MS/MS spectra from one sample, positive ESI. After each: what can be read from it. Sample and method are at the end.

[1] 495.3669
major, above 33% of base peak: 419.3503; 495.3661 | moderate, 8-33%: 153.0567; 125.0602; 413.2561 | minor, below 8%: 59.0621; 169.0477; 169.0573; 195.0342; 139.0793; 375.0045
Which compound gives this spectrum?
Ion formula probably C29H51O6+. This ion alone may not settle the call. Retention 304 s.
Peak formulas, by exact mass: m/z 125.0602 C7H9O2+ | m/z 419.3503 C27H47O3+ loss of C2H4O3 | m/z 495.3661 precursor

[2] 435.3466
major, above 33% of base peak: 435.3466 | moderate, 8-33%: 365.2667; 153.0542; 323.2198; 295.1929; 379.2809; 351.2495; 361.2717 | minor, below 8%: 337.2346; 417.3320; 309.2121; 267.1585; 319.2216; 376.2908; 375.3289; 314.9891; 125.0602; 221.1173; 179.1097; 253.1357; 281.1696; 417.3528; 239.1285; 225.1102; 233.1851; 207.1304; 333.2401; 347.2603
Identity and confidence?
Ion formula probably C27H47O4+. Retention 277 s.

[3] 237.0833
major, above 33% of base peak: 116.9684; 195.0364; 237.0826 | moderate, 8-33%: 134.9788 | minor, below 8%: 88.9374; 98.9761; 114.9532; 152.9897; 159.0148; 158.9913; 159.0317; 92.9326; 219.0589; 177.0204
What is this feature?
Likely calcium adduct ion: CaC8H21O3S+. Retention 303 s.

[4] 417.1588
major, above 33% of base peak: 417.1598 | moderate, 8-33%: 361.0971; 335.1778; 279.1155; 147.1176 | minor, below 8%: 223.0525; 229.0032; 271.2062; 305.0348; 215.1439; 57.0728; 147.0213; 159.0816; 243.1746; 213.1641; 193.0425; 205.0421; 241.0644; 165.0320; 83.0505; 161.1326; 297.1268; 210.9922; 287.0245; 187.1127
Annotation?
Ion C19H31O6P2+, likely [M+H]+ of C19H30O6P2; structure open. Retention 283 s.
Peak formulas, by exact mass: m/z 83.0505 C5H7O+ | m/z 147.0213 C5H8O3P+ | m/z 147.1176 C11H15+ | m/z 159.0816 C11H11O+ | m/z 161.1326 C12H17+ | m/z 210.9922 C5H9O5P2+ | m/z 213.1641 C16H21+ | m/z 215.1439 C15H19O+ | m/z 223.0525 C11H12O3P+ | m/z 229.0032 C5H11O6P2+ | m/z 243.1746 C17H23O+ | m/z 279.1155 C15H20O3P+ | m/z 287.0245 C11H13O5P2+ | m/z 305.0348 C11H15O6P2+ | m/z 335.1778 C19H28O3P+ loss of H3O3P | m/z 361.0971 C15H23O6P2+ loss of C4H8 | m/z 417.1598 precursor
Structure candidates for C19H30O6P2 [M+H]+, most likely first: CC(C)(C)c1ccc(OP2OCC3(COP(O)OC3)CO2)c(C(C)(C)C)c1, p=49% | something else, p=51%

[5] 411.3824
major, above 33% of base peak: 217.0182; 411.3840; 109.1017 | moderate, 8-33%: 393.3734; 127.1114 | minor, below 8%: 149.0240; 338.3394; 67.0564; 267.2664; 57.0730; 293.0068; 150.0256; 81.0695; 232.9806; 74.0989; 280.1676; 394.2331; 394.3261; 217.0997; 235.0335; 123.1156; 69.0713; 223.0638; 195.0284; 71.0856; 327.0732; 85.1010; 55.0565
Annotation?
Ion formula probably C26H51O3+. Retention 280 s.

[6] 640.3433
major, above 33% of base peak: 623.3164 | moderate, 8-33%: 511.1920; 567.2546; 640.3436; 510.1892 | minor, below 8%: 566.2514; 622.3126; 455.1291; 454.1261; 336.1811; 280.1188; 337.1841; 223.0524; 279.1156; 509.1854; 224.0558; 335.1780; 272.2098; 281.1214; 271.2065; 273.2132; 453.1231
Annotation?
Mass differences fit NH3 to 623.3164. Formula candidates: C31H50N3O11+ 0.27. Retention 294 s.

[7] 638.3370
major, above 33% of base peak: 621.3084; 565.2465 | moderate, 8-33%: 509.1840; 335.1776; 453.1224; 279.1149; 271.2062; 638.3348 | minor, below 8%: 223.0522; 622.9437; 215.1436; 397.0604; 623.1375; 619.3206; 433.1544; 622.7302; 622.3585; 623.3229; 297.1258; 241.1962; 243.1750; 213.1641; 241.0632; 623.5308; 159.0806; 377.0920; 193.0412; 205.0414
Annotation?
Ion formula probably C33H54NO7P2+. Retention 287 s.
Peak formulas, by exact mass: m/z 215.1436 C15H19O+ | m/z 223.0522 C11H12O3P+ | m/z 271.2062 C19H27O+ | m/z 397.0604 C17H19O7P2+ | m/z 453.1224 C21H27O7P2+ | m/z 509.1840 C25H35O7P2+ | m/z 565.2465 C29H43O7P2+ loss of C4H11N | m/z 621.3084 C33H51O7P2+ loss of NH3 | m/z 638.3348 precursor
Structure candidates for C33H50O7P2 [M+NH4]+, most likely first: CC(C)(C)c1ccc(OP2OCC3(CO2)COP(=O)(Oc2ccc(C(C)(C)C)cc2C(C)(C)C)OC3)c(C(C)(C)C)c1, p=39% | something else, p=61%

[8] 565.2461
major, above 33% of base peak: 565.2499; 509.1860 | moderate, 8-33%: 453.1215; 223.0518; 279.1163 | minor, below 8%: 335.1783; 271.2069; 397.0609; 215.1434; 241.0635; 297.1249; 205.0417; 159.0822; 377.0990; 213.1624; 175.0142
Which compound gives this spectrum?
Ion formula probably C29H43O7P2+. Retention 289 s.
Peak formulas, by exact mass: m/z 215.1434 C15H19O+ | m/z 223.0518 C11H12O3P+ | m/z 271.2069 C19H27O+ | m/z 397.0609 C17H19O7P2+ | m/z 453.1215 C21H27O7P2+ | m/z 509.1860 C25H35O7P2+ loss of C4H8 | m/z 565.2499 precursor

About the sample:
Organism or sample type: Homo sapiens
Material: fasted plasma
Method: positive mode QTOF
Clinical group: healthy control
Study: Metabolomics Workbench ST000664 - GNPS - Nutritional Psychiatric Illness Studies
Tags: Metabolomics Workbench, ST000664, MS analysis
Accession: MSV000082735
